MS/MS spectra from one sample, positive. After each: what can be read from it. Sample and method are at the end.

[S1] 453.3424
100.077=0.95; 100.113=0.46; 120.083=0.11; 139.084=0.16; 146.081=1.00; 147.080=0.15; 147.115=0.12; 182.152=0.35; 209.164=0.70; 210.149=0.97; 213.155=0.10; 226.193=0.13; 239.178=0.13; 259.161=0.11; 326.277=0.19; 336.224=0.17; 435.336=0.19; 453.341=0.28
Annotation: Neutral losses: H2O to 435.336. Low-mass fragments fit 146.081 C6H12NO3+, 100.113 C6H14N+, 100.077 C5H10NO+. Eluted at 217 s.

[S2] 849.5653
225.157=0.09; 267.172=0.08 = C19H23O+; 315.132=0.11; 323.085=0.42; 335.233=0.10 = C24H31O+; 353.243=0.54; 354.251=0.13; 371.259=1.00 = C24H35O3+; 372.252=0.22; 373.262=0.08; 389.268=0.35 = C24H37O4+; 390.270=0.07; 422.149=0.08; 422.172=0.07; 437.198=0.07; 439.188=0.14 = C29H27O4+; 587.238=0.27; 617.253=0.18
Annotation: Ion formula probably C48H81O12+. Estimated probability 0.86. Eluted at 269 s.

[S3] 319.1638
105.074=0.09; 106.066=0.23 = C7H8N+; 107.085=0.07 = C8H11+; 132.080=0.08 = C9H10N+; 134.060=0.19 = C8H8NO+; 135.064=0.16 = C5H11O4+; 138.093=0.09; 148.077=1.00 = C9H10NO+; 149.057=0.07 = C4H9N2O4+; 149.080=0.25; 166.086=0.48 = C9H12NO2+; 173.093=0.07 = C7H13N2O3+; 176.066=0.10; 177.071=0.14 = C14H9+; 193.106=0.08; 194.079=0.22 = C10H12NO3+; 195.093=0.10; 211.142=0.08 = C11H19N2O2+
Annotation: Ion C17H23N2O4+, likely [M+H]+ of C17H22N2O4; structure open. Estimated probability 0.80. Eluted at 246 s.

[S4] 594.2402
126.021=0.29 = C2H8NO3S+; 177.053=0.29 = C10H9O3+; 199.147=0.10 = C15H19+; 208.061=0.64 = C10H10NO4+; 209.135=0.11 = C13H21S+; 227.142=0.38 = C16H19O+; 229.155=0.13; 235.147=0.10 = C18H19+; 253.157=0.27 = C18H21O+; 317.224=0.23 = C24H29+; 335.235=1.00 = C24H31O+; 336.239=0.30; 353.248=0.36; 460.248=0.51; 461.250=0.28; 478.262=0.99; 479.262=0.33; 480.263=0.14
Annotation: Ion C26H44NO10S2+, likely [M+H]+ of C26H43NO10S2; structure open. Class: Steroids and steroid derivatives. Estimated probability 0.84. Eluted at 239 s.
Possible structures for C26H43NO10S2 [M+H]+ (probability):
CC(CCC(=O)NCCS(=O)(=O)O)C1CCC2C3C(=O)CC4CC(OS(=O)(=O)O)CCC4(C)C3CC(O)C12C (in silico) (4%)
CC(CCC(=O)NCCS(=O)(=O)O)C1CCC2C3C(OS(=O)(=O)O)CC4CC(=O)CCC4(C)C3CC(O)C12C (in silico) (3%)
CC(CCC(=O)NCCS(=O)(=O)O)C1CCC2C3C(O)CC4CC(=O)CCC4(C)C3CC(OS(=O)(=O)O)C12C (in silico) (3%)
not listed (90%)

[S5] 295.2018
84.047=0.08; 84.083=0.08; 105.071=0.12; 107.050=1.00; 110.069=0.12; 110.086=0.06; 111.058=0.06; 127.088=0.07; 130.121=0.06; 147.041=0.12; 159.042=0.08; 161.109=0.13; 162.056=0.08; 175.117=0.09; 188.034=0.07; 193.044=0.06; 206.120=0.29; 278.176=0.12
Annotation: Neutral losses: NH3 to 278.176. Tentative formulas, best first: C16H27N2O3+, score 0.55. If right, neutral C16H26N2O3, [M+H]+. Under C16H27N2O3+: fragments: 278.176 C16H24NO3+, 162.056 C9H8NO2+, 130.121 C7H16NO+, 127.088 C6H11N2O+, 107.050 C7H7O+, 105.071 C8H9+. Eluted at 174 s.

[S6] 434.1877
112.041=0.15; 112.112=0.20 = C7H14N+; 127.086=0.52 = C6H11N2O+; 141.101=0.15; 159.057=0.24 = C6H11N2OS+; 169.097=1.00 = C8H13N2O2+; 170.102=0.21; 198.160=0.17 = C10H20N3O+; 201.069=0.78; 235.054=0.15 = C11H11N2O2S+; 257.198=0.20 = C12H25N4O2+; 272.137=0.15; 289.170=0.23 = C12H25N4O2S+; 290.170=0.16; 306.130=0.26; 323.156=0.19; 392.181=0.24 = C15H30N5O3S2+ (C2H2O lost); 434.187=0.35 = C17H32N5O4S2+ (precursor)
Annotation: Ion C17H32N5O4S2+, likely [M+H]+ of C17H31N5O4S2; structure open. Estimated probability 0.80. Eluted at 61 s.

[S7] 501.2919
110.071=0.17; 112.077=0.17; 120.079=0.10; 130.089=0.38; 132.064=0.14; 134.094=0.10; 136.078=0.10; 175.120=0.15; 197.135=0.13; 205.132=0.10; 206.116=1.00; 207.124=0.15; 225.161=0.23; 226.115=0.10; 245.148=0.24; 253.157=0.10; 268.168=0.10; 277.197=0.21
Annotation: Low-mass fragments fit 132.064 C5H10NO3+. Eluted at 211 s.

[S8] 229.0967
115.054=0.19 = C9H7+; 116.060=0.06; 117.064=0.06; 129.068=0.04; 133.079=0.05; 138.089=0.03; 140.053=0.04; 142.065=0.13 = C10H8N+ (C3H5NO2 lost); 143.073=0.14; 146.056=0.07; 155.071=0.04; 158.098=0.05 = C11H12N+ (C2HNO2 lost); 168.067=0.13; 182.079=0.06; 183.092=1.00 = C12H11N2+ (CH2O2 lost); 184.095=0.27; 200.123=0.04; 229.100=0.04
Annotation: Ion C13H13N2O2+, likely [M+H]+ of C13H12N2O2; structure open. Estimated probability 0.89. Eluted at 189 s.
Possible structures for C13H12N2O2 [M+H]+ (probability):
CC1=NC(C(=O)O)Cc2c1[nH]c1ccccc21 (15%)
2-(4,9-dihydro-3H-pyrido[3,4-b]indol-1-yl)acetic acid, O=C(O)CC1=NCCc2c1[nH]c1ccccc21 (3%)
not listed (82%)

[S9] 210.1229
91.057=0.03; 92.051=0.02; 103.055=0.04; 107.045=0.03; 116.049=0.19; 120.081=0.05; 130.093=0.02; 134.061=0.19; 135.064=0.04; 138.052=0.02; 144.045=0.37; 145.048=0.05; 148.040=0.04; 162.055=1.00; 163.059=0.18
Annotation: Low-mass fragments fit 120.081 C8H10N+. Tentative formulas, best first: C10H16N3O2+, score 0.12. Eluted at 167 s.

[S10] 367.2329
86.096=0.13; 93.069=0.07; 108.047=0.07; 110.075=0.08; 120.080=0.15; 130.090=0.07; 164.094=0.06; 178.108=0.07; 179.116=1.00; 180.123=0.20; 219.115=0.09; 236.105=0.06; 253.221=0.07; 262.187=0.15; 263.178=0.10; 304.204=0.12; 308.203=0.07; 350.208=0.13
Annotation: Neutral losses: NH3 to 350.208. Low-mass fragments fit 86.096 C5H12N+. Tentative formulas, best first: C18H31N4O4+, score 0.21. Eluted at 181 s.

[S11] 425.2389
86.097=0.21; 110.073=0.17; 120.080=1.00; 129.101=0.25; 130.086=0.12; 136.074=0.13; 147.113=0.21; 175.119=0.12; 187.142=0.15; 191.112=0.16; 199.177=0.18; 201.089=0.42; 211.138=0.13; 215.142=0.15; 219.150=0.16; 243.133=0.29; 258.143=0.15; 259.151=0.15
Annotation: Low-mass fragments fit 86.097 C5H12N+. Often a marker: 86.097 (leucine or isoleucine immonium); isomers are possible. Eluted at 209 s.

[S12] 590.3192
107.049=0.08 = C7H7O+; 120.078=0.06 = C3H10N3O2+; 149.057=0.05 = C4H9N2O4+; 205.135=0.03; 206.116=1.00 = C12H16NO2+; 207.118=0.08; 220.131=0.12 = C13H18NO2+; 277.189=0.47 = C16H25N2O2+; 278.194=0.08; 294.216=0.03; 343.160=0.04; 344.173=0.05; 424.258=0.43 = C25H34N3O3+; 425.250=0.17; 426.258=0.04; 442.268=0.31 = C25H36N3O4+; 443.268=0.05 = C29H35N2O2+; 590.312=0.06
Annotation: Ion formula probably C34H44N3O6+. Estimated probability 0.57. Eluted at 267 s.
Possible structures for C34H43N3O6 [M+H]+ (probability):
O=C(CCc1ccc(O)cc1)NCCCCN(CCCNC(=O)CCc1ccc(O)cc1)C(=O)CCc1ccc(O)cc1 (in silico) (14%)
not listed (86%)

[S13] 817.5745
247.165=0.03; 261.182=0.03; 337.248=0.03; 338.248=0.03; 355.200=0.03; 355.260=0.37 = C24H35O2+; 356.264=0.09; 357.265=0.03; 371.250=0.05; 373.223=0.05 = C19H33O7+; 373.271=1.00 = C24H37O3+; 374.272=0.20; 375.273=0.05; 389.263=0.03; 391.278=0.07; 392.287=0.03; 393.272=0.04; 407.279=0.03
Annotation: Ion formula probably C48H81O10+. Estimated probability 0.72. Eluted at 293 s.
Possible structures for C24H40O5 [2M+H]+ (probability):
cholic acid, CC(CCC(=O)O)C1CCC2C3C(O)CC4CC(O)CCC4(C)C3CC(O)C12C (30%)
not listed (70%)

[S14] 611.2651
86.098=0.14 = C5H12N+; 126.019=0.09 = C5H4NO3+; 129.104=0.09; 213.121=0.08; 227.139=0.10 = C11H19N2O3+; 243.170=0.08 = C12H23N2O3+; 263.133=0.11 = C12H23O4S+; 319.235=0.10; 335.237=0.29; 337.249=0.20; 460.254=0.40; 462.265=1.00; 463.270=0.27; 478.261=0.38; 479.265=0.10; 480.276=0.23; 481.277=0.11; 498.280=0.12
Annotation: Ion formula probably C26H47N2O10S2+. This ion alone may not settle the call. Estimated probability 0.74. Eluted at 241 s.

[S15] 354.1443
120.081=0.15 = C8H10N+; 122.060=0.17 = C7H8NO+; 130.066=1.00 = C9H8N+; 134.060=0.46 = C8H8NO+; 136.075=0.27 = C8H10NO+; 137.054=0.13 = C3H9N2O4+; 150.056=0.88 = C8H8NO2+; 152.072=0.65; 157.077=0.15 = C10H9N2+; 161.071=0.18 = C9H9N2O+; 163.085=0.32 = C9H11N2O+; 180.071=0.13; 207.080=0.19 = C15H11O+; 249.103=0.40 = C16H13N2O+; 250.105=0.12; 263.117=0.11 = C17H15N2O+ (C2H5NO3 lost); 279.107=0.22; 293.123=0.15
Annotation: Ion C19H20N3O4+, likely [M+H]+ of C19H19N3O4; structure open. Estimated probability 0.81. Eluted at 202 s.
Possible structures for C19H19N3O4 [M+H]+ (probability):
Cc1ncc(CO)c(C2NC(C(=O)O)Cc3c2[nH]c2ccccc32)c1O (46%)
Cc1ncc(CO)c(C=NC(Cc2c[nH]c3ccccc23)C(=O)O)c1O (9%)
O=C(O)C1=CC(=CC=NC(Cc2c[nH]c3ccccc23)C(=O)O)CCN1 (3%)
not listed (42%)

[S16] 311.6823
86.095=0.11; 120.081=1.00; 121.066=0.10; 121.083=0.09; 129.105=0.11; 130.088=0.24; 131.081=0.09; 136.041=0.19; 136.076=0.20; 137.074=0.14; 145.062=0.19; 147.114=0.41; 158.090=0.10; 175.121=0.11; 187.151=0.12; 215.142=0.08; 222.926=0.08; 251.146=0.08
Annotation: Low-mass fragments fit 86.095 C5H12N+. Eluted at 195 s.

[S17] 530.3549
110.071=0.15 = C5H8N3+; 125.061=0.06 = C7H9O2+; 132.081=0.06 = C9H10N+; 147.116=0.08 = C11H15+; 156.075=1.00 = C6H10N3O2+; 157.079=0.05; 169.084=0.05; 225.159=0.05 = C12H21N2O2+; 229.149=0.08; 310.232=0.08 = C13H32N3O5+; 321.250=0.05; 332.083=0.07; 478.330=0.05 = C26H44N3O5+ (C4H4 lost); 494.339=0.16 = C30H44N3O3+ (2 H2O lost); 512.345=0.29 = C30H46N3O4+ (H2O lost); 513.302=0.07; 513.348=0.12; 530.356=0.13 = C30H48N3O5+ (precursor)
Annotation: Likely His-CDCA, CC(CCC(=O)NC(Cc1cnc[nH]1)C(=O)O)C1CCC2C3C(O)CC4CC(O)CCC4(C)C3CCC12C or a close isomer (C30H47N3O5, [M+H]+). Class: Steroids and steroid derivatives. Estimated probability 0.84. Eluted at 306 s.
Possible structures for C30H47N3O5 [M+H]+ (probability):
His-CDCA, CC(CCC(=O)NC(Cc1cnc[nH]1)C(=O)O)C1CCC2C3C(O)CC4CC(O)CCC4(C)C3CCC12C (20%)
His-DCA, CC(CCC(=O)NC(Cc1cnc[nH]1)C(=O)O)C1CCC2C3CCC4CC(O)CCC4(C)C3CC(O)C12C (6%)
not listed (74%)

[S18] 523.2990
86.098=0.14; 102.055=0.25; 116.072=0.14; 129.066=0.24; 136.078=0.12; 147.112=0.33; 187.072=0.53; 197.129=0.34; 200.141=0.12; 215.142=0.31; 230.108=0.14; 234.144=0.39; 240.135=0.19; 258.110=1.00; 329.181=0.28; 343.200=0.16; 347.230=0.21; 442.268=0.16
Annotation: Low-mass fragments fit 116.072 C5H10NO2+, 102.055 C4H8NO2+. Eluted at 203 s.

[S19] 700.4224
169.132=0.82; 185.092=0.23 = C8H13N2O3+; 185.127=0.31; 197.128=0.64 = C10H17N2O2+; 233.147=0.56; 272.159=0.21; 284.160=0.34; 298.175=0.43; 339.200=0.14; 369.210=0.13; 385.205=0.18; 411.263=0.15 = C20H35N4O5+; 429.269=1.00; 430.271=0.17; 440.287=0.14; 468.281=0.24; 516.302=0.30; 700.413=0.18
Annotation: Ion formula probably C32H58N7O10+. Estimated probability 0.59. Eluted at 228 s.

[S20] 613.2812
126.021=0.08 = C2H8NO3S+; 208.060=0.13 = C10H10NO4+; 209.130=0.06; 213.167=0.07 = C13H25S+; 227.145=0.06 = C13H23OS+; 319.235=0.08; 337.253=0.43; 338.252=0.10; 393.243=0.09; 462.265=1.00; 463.272=0.21 = C23H43O7S+; 464.268=0.06; 478.258=0.09; 479.272=0.08 = C25H39N2O7+; 480.273=0.23; 498.298=0.07; 518.236=0.09; 536.253=0.08
Annotation: [M+NH4]+ of C26H45NO10S2; a weak lead is 3-Sulfocholyltaurine, CC(CCC(=O)NCCS(=O)(=O)O)C1CCC2C3C(O)CC4CC(OS(=O)(=O)O)CCC4(C)C3CC(O)C12C or something close to it. Class: Steroids and steroid derivatives. Estimated probability 0.52. Eluted at 242 s.
Possible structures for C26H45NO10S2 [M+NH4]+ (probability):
3-Sulfocholyltaurine, CC(CCC(=O)NCCS(=O)(=O)O)C1CCC2C3C(O)CC4CC(OS(=O)(=O)O)CCC4(C)C3CC(O)C12C (27%)
CC(CCC(=O)NCCS(=O)(=O)O)C1CCC2C3C(OS(=O)(=O)O)CC4CC(O)CCC4(C)C3CC(O)C12C (14%)
CC(CCC(=O)NCCS(=O)(=O)O)C1CCC2C3C(O)CC4CC(O)CCC4(C)C3CC(OS(=O)(=O)O)C12C (in silico) (3%)
not listed (56%)

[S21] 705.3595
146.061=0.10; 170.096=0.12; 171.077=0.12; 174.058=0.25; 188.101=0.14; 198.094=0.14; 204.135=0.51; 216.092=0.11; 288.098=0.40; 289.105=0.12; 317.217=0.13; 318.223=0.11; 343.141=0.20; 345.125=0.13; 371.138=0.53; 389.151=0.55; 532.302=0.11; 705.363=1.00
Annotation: No annotation. Eluted at 198 s.

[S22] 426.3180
105.071=0.32 = C8H9+; 119.083=0.24; 133.100=0.32 = C10H13+; 145.101=0.35 = C11H13+; 147.116=0.56 = C11H15+; 149.130=0.24; 159.117=0.77 = C12H15+; 161.129=0.36; 173.128=0.22; 177.126=0.27 = C12H17O+; 185.131=0.41 = C14H17+; 199.146=0.41; 203.142=0.22 = C14H19O+; 207.140=0.24; 213.160=0.57; 337.247=0.39; 355.260=1.00 = C24H35O2+ (H9NO3 lost); 356.272=0.24
Annotation: Tentatively Muricholic acid, CC(CCC(=O)O)C1CCC2C3C(O)C(O)C4CC(O)CCC4(C)C3CCC12C (C24H40O5, [M+NH4]+). Class: Steroids and steroid derivatives. Estimated probability 0.68. Eluted at 302 s.
Possible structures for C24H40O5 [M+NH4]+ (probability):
Muricholic acid, CC(CCC(=O)O)C1CCC2C3C(O)C(O)C4CC(O)CCC4(C)C3CCC12C (68%)
CC(CCC(=O)O)C1CCC2C3C(O)CC4CC(O)CCC4(C)C3C(O)CC12C (5%)
not listed (27%)

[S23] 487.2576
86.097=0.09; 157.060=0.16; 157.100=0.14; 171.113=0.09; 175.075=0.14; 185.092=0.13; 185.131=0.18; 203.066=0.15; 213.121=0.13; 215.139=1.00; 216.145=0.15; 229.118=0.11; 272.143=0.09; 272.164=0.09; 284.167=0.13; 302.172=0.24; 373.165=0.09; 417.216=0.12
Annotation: Low-mass fragments fit 86.097 C5H12N+. Eluted at 187 s.

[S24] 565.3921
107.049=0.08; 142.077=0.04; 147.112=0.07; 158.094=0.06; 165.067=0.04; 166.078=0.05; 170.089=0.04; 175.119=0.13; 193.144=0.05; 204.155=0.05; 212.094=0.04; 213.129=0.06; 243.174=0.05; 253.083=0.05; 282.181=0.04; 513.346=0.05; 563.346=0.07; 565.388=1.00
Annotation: Unknown. Eluted at 263 s.

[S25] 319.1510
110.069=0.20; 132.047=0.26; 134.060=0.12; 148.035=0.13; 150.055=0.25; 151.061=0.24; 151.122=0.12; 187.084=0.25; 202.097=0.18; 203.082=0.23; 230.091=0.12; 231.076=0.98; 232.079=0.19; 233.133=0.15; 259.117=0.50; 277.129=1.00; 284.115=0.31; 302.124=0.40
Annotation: Neutral losses: H2O + NH3 to 284.115. Eluted at 181 s.

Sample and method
Sample origin: Mus musculus
MS platform: maXis
Preparation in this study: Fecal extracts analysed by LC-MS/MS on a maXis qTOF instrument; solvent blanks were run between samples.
Material: feces
Method: maXis qTOF, LC-MS/MS
Treatment: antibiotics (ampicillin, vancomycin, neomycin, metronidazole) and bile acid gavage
Time: before antibiotics
Study: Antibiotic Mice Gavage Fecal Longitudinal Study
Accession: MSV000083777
